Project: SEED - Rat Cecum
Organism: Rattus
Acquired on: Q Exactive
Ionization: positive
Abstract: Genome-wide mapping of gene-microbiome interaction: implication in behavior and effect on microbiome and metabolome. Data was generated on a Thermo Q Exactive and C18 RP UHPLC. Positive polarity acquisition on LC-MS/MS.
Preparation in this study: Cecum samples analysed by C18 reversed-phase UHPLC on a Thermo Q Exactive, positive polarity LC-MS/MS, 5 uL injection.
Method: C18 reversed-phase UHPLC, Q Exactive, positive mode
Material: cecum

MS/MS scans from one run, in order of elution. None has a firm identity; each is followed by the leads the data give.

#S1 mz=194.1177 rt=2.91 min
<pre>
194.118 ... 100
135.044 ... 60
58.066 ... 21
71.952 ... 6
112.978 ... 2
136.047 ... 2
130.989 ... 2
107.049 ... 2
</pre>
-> [M]+ of C11H16NO2; best candidate, uncertain: (4-carboxyphenyl)methyl-trimethylazanium, C[N+](C)(C)Cc1ccc(C(=O)O)cc1. Confidence 0.57.
Candidates for C11H16NO2 [M]+, with the chance of each: (4-carboxyphenyl)methyl-trimethylazanium, C[N+](C)(C)Cc1ccc(C(=O)O)cc1, p=0.57; (3-carboxyphenyl)methyl-trimethylazanium, C[N+](C)(C)Cc1cccc(C(=O)O)c1, p=0.06; something else, p=0.37
Peaks: m/z 58.066 C3H8N+; m/z 135.044 C8H7O2+; m/z 194.118 C11H16NO2+ (precursor)

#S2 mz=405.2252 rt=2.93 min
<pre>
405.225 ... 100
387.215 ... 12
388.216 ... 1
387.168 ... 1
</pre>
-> Best ion formula, uncertain: C21H34NaO6+. Confidence 0.69.
Peaks: m/z 387.215 C21H32NaO5+; m/z 405.225 C21H34NaO6+ (precursor)

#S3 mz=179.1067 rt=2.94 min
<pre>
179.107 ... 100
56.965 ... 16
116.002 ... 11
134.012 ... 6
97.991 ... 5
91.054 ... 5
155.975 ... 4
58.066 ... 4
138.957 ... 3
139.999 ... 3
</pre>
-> Ion formula C11H15O2+; adduct and structure open. This scan alone may not settle the call.
